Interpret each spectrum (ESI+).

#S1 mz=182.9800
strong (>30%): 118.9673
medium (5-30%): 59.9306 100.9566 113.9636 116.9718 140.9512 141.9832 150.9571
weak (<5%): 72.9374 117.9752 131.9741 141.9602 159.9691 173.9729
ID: Reads as inorganic or metal-containing ion. (p = 0.80). Eluted at 5.2 min.

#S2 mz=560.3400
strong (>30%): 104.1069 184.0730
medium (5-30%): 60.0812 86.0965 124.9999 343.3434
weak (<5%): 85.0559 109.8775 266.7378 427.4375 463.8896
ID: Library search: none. Candidate ion formulas, none certain: C26H51NNaO10+ 0.49. Low-mass fragments fit 104.1069 C5H14NO+, 86.0965 C5H12N+, 60.0812 C3H10N+. Commonly read as 104.1069 (choline), though other structures fit. Eluted at 5.2 min.

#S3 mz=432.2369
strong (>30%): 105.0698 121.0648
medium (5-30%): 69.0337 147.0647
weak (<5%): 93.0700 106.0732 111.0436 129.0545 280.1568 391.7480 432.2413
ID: Tentative composition C24H34NO6+. (p = 0.85). Eluted at 5.1 min.
Assigned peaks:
69.0337 = C4H5O+
105.0698 = C8H9+
121.0648 = C8H9O+
147.0647 = C6H11O4+
432.2413 = C24H34NO6+ (precursor)

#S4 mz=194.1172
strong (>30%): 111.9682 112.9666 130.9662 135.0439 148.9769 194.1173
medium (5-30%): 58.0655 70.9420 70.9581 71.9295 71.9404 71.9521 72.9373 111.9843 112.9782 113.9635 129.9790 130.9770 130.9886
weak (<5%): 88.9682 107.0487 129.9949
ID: Ion formula C11H16NO2+; adduct and structure open. Some main peaks are unassigned, so the spectrum may be mixed. Eluted at 5.0 min.

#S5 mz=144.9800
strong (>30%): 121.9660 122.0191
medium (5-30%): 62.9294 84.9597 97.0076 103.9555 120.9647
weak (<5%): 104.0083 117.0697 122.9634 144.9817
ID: Reads as inorganic or metal-containing ion. (p = 0.80). Eluted at 5.3 min.

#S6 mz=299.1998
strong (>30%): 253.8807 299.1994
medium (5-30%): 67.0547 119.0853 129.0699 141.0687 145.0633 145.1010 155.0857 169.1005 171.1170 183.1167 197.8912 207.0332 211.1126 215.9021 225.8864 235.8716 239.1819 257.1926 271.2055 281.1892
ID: Tentative composition C20H27O2+. Eluted at 5.2 min.

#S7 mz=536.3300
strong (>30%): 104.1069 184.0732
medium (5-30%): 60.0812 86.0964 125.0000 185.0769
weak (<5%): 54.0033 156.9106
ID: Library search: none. No confident formula. Low-mass fragments fit 104.1069 C5H14NO+, 86.0964 C5H12N+, 60.0812 C3H10N+. Commonly read as 104.1069 (choline), though other structures fit. Eluted at 4.9 min.

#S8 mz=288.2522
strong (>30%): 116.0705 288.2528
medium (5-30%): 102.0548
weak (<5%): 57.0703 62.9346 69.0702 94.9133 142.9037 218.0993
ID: Likely 2-(dodecylamino)-3-hydroxybutanoic acid, CCCCCCCCCCCCNC(C(=O)O)C(C)O or a close isomer (C16H33NO3, [M+H]+). (p = 0.78). Eluted at 5.1 min.
Assigned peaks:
57.0703 = C4H9+
69.0702 = C5H9+
102.0548 = C4H8NO2+ (C12H26O lost)
116.0705 = C5H10NO2+ (C11H24O lost)
288.2528 = C16H34NO3+ (precursor)
Candidates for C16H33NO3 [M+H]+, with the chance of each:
0.34 2-(dodecylamino)-3-hydroxybutanoic acid, CCCCCCCCCCCCNC(C(=O)O)C(C)O
0.06 3-[2-hydroxydodecyl(methyl)amino]propanoic acid, CCCCCCCCCCC(O)CN(C)CCC(=O)O
0.60 something else

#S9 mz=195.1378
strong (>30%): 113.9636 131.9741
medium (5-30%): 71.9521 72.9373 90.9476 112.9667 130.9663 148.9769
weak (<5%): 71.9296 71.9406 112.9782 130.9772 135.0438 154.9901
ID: Ion C12H19O2+, likely [M+H]+ of C12H18O2; structure open. Some main peaks are unassigned, so the spectrum may be mixed. Eluted at 5.1 min.

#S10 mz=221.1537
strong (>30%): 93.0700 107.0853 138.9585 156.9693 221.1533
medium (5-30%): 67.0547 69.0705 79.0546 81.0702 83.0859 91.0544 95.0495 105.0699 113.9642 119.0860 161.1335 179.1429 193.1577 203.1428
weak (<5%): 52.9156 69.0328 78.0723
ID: Ion formula C14H21O2+; adduct and structure open. Eluted at 5.0 min.

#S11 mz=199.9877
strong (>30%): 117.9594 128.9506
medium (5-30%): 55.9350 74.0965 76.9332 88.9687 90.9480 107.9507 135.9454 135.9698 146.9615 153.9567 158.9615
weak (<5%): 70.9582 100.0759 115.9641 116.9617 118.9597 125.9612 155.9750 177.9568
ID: Reads as inorganic or metal-containing ion. (p = 0.80). Eluted at 5.3 min.

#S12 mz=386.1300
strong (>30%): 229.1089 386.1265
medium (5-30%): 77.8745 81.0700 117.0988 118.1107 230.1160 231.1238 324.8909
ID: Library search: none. No confident formula. Low-mass fragments fit 81.0700 C6H9+. Eluted at 5.1 min.

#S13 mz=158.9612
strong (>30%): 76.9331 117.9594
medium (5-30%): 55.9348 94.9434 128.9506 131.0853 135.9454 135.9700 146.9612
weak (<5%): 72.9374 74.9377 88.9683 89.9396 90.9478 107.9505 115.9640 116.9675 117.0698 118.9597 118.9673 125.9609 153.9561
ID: Reads as inorganic or metal-containing ion. (p = 0.80). Eluted at 5.1 min.

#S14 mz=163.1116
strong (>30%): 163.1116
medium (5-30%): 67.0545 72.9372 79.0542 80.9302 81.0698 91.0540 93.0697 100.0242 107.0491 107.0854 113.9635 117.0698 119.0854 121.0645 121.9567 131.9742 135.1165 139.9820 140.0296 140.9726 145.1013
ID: Tentative composition C11H15O+. (p = 0.79). Eluted at 5.2 min.
Assigned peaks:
67.0545 = C5H7+ (C6H8O lost)
79.0542 = C6H7+ (C5H8O lost)
81.0698 = C6H9+ (C5H6O lost)
91.0540 = C7H7+ (C4H8O lost)
93.0697 = C7H9+ (C4H6O lost)
107.0491 = C7H7O+ (C4H8 lost)
107.0854 = C8H11+ (C3H4O lost)
117.0698 = C9H9+ (C2H6O lost)
119.0854 = C9H11+ (C2H4O lost)
121.0645 = C8H9O+ (C3H6 lost)
135.1165 = C10H15+ (CO lost)
145.1013 = C11H13+ (H2O lost)
163.1116 = C11H15O+ (precursor)
Candidates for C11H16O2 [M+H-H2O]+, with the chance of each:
0.14 Dihydroactinidiolide, CC1(C)CCCC2(C)OC(=O)C=C12
0.86 something else

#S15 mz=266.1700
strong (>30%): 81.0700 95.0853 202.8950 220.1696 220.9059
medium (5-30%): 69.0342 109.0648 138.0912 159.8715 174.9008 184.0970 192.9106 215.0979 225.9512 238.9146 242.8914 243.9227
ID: Reads as inorganic or metal-containing ion. A better scan would help confirm this. (p = 0.78). Eluted at 5.2 min.

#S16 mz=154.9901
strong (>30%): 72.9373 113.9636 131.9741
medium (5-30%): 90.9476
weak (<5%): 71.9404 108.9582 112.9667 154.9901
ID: Reads as inorganic or metal-containing ion. (p = 0.80). Eluted at 5.2 min.

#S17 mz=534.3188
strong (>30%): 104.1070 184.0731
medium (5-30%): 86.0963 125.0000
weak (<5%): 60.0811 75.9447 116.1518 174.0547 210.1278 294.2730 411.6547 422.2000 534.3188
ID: Likely the lipid PC 18:2 (C26H48NO8P, [M+H]+). (p = 0.70). Eluted at 5.0 min.
Assigned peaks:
86.0963 = C5H12N+
104.1070 = C5H14NO+
125.0000 = C2H6O4P+
184.0731 = C5H15NO4P+
534.3188 = C26H49NO8P+ (precursor)

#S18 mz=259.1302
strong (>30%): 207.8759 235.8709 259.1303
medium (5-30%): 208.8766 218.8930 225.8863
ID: Reads as inorganic or metal-containing ion. (p = 0.80). Eluted at 5.2 min.

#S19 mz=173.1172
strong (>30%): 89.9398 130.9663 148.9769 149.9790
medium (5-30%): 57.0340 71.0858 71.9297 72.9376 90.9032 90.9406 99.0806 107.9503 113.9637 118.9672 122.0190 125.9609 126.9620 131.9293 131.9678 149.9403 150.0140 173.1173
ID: Ion formula C9H17O3+; adduct and structure open. A better scan would help confirm this. Some main peaks are unassigned, so the spectrum may be mixed. Eluted at 5.3 min.

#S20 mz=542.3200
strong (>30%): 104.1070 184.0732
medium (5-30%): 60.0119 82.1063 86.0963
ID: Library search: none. Candidate ion formulas, none certain: C26H50NNaO7P+ 0.47. Low-mass fragments fit 104.1070 C5H14NO+, 86.0963 C5H12N+. Commonly read as 104.1070 (choline), though other structures fit. Eluted at 5.0 min.

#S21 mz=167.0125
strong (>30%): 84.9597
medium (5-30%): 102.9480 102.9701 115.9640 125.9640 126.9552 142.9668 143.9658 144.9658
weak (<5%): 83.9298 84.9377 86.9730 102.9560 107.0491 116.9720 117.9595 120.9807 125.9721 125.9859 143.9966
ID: Reads as inorganic or metal-containing ion. (p = 0.80). Eluted at 5.0 min.

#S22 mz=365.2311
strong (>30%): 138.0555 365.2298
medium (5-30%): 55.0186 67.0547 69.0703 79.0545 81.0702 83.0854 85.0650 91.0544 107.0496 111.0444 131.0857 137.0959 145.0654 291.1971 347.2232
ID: Ion formula C21H33O5+; adduct and structure open. A better scan would help confirm this. (p = 0.90). Eluted at 5.2 min.
Assigned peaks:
55.0186 = C3H3O+
67.0547 = C5H7+
69.0703 = C5H9+
79.0545 = C6H7+
81.0702 = C6H9+
83.0854 = C6H11+
85.0650 = C5H9O+
91.0544 = C7H7+
107.0496 = C7H7O+
111.0444 = C6H7O2+
131.0857 = C10H11+
137.0959 = C9H13O+
145.0654 = C10H9O+
365.2298 = C21H33O5+ (precursor)

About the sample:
Source: Mus musculus
Mass spectrometer: Q Exactive
Extract: methanol-water (1:1)
Method: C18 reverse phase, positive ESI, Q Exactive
Sex: female
Title: ABX 3D Mouse Plates 17-21
